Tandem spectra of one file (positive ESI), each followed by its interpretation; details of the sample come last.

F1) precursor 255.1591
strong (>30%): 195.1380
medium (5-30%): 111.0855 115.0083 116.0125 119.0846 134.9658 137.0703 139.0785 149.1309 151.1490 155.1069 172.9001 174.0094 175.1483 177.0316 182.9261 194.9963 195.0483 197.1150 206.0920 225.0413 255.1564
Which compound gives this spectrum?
Ion formula probably C14H23O4+. Elutes at 334 s.

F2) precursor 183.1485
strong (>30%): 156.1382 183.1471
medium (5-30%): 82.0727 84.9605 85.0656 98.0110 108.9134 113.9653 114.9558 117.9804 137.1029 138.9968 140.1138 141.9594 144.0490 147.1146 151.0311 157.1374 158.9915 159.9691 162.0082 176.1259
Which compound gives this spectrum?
Ion C10H19N2O+, likely [M+H]+ of C10H18N2O; structure open. This scan alone may not settle the call. Estimated probability 0.92. Elutes at 341 s.
Peak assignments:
  183.1471 = C10H19N2O+ (precursor)
  156.1382 = C9H18NO+ loss of HCN
  85.0656 = C5H9O+ loss of C5H10N2

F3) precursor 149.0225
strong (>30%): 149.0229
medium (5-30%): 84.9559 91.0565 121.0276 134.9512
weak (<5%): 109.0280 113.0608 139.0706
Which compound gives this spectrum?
The ion is C8H5O3+. This scan alone may not settle the call. Elutes at 344 s.

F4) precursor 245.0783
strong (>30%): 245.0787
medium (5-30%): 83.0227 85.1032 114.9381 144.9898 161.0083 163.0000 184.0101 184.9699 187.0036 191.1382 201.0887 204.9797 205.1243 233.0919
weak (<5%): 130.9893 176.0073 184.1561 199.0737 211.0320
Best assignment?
Ion formula probably C12H14NaO4+. This scan alone may not settle the call. Elutes at 345 s.

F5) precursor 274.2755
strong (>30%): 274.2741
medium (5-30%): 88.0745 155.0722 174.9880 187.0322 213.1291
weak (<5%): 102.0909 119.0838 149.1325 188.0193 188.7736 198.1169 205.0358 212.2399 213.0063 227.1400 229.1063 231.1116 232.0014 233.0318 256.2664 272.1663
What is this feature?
The ion is C16H36NO2+. This scan alone may not settle the call. Elutes at 355 s.

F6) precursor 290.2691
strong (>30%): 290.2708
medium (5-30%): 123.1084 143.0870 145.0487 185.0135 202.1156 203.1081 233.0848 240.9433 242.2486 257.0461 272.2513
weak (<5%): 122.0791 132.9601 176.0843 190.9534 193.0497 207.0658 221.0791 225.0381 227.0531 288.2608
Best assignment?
Ion formula probably C16H36NO3+. Elutes at 362 s.

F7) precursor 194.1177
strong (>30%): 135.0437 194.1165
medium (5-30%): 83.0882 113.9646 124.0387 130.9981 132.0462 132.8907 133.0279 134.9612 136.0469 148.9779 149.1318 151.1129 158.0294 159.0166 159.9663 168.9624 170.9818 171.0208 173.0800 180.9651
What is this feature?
Ion formula probably C11H16NO2+. Elutes at 364 s.

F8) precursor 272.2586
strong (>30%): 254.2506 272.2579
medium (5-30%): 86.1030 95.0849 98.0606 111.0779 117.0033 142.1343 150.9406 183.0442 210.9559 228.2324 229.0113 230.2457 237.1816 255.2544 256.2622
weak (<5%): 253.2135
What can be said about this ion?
The ion is C16H34NO2+. This scan alone may not settle the call. Elutes at 368 s.

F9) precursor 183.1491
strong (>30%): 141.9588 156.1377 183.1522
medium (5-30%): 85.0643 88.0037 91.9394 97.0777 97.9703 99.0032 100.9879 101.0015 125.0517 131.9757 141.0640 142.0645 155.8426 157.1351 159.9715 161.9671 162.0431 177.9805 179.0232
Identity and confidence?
Ion formula probably C10H19N2O+. Much of the strong signal is not assigned to this ion. Elutes at 377 s.

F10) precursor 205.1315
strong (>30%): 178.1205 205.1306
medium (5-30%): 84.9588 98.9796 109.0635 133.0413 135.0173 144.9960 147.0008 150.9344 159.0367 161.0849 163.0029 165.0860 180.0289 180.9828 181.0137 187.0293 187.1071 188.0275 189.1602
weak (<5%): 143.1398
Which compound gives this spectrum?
The ion is C10H18N2NaO+. This ion alone may not settle the call. Elutes at 387 s.

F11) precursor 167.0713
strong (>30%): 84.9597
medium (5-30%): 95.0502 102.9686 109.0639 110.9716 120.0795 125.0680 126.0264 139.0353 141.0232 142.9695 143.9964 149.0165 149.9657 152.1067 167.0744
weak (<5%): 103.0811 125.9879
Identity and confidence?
Ion formula probably C9H11O3+. This scan alone may not settle the call. Much of the strong signal is not assigned to this ion. Elutes at 396 s.

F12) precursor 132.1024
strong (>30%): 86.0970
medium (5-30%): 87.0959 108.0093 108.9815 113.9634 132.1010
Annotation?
Ion C6H14NO2+, likely [M+H]+ of C6H13NO2; structure open. Likely class: Carboxylic acids and derivatives. Estimated probability 0.87. Elutes at 400 s.
Possible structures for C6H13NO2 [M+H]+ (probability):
  Leucine, CC(C)CC(N)C(=O)O, p=0.26
  Isoleucine, CCC(C)C(N)C(=O)O, p=0.04
  none of these, p=0.70
Peak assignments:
  132.1010 = C6H14NO2+ (precursor)
  86.0970 = C5H12N+ loss of CH2O2

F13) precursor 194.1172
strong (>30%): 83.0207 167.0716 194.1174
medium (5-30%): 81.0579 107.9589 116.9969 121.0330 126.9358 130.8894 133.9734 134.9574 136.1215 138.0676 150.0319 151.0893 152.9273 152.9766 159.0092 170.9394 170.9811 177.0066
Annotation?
Ion formula probably C11H16NO2+. This scan alone may not settle the call. Much of the strong signal is not assigned to this ion. Elutes at 404 s.

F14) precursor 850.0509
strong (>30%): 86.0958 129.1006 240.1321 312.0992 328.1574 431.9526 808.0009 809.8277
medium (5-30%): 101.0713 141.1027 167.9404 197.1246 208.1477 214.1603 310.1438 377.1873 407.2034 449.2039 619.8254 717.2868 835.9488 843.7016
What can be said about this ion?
Losses from the precursor: C3H6 to 808.0009. No formula scored well. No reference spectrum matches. Elutes at 408 s.

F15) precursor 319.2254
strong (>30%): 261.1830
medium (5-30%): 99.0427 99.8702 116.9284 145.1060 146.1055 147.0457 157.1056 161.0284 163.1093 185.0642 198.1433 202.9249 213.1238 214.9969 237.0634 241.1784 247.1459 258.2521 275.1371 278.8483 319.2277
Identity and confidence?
Ion formula probably C20H31O3+. This scan alone may not settle the call. Elutes at 423 s.

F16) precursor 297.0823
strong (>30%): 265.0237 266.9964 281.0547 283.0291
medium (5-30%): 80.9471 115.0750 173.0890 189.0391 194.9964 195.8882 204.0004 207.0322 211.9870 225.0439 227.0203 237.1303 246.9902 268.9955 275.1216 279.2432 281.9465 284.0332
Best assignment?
Ion formula probably C12H13F3N2NaO2+. Much of the strong signal is not assigned to this ion. Elutes at 432 s.

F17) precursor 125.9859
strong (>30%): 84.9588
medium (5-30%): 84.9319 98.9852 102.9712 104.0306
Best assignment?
Reads as inorganic or metal-containing ion. Estimated probability 0.65. Elutes at 438 s.

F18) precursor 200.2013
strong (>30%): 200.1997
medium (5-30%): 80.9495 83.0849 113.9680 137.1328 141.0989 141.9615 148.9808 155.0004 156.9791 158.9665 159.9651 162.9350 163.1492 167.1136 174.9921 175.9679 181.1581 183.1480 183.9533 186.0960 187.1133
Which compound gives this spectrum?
Ion formula probably C12H26NO+. Elutes at 440 s.

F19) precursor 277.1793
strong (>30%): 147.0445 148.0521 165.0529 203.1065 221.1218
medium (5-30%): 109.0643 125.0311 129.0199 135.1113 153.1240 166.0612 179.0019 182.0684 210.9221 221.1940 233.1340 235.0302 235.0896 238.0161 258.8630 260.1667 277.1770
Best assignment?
Ion formula probably C17H25O3+. Much of the strong signal is not assigned to this ion. Elutes at 442 s.

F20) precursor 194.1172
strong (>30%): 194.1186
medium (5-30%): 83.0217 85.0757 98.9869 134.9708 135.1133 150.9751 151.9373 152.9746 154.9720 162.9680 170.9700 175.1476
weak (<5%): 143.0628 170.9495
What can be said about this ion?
Ion formula probably C11H16NO2+. This scan alone may not settle the call. Elutes at 444 s.

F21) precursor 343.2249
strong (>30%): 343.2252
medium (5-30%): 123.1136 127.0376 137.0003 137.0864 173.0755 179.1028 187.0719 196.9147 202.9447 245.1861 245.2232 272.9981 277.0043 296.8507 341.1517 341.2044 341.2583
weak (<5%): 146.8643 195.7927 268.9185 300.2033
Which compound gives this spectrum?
Ion formula probably C20H32NaO3+. This scan alone may not settle the call. Elutes at 451 s.

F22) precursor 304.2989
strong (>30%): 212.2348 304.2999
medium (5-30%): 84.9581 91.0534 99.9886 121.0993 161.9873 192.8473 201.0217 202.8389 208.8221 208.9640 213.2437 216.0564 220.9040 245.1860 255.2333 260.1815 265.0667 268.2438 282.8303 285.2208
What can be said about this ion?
Ion formula probably C21H38N+. Elutes at 452 s.

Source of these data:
Mass spectrometer: maXis 4G
Run type: blank
Project: Nobel twin study blood plasma
Accession: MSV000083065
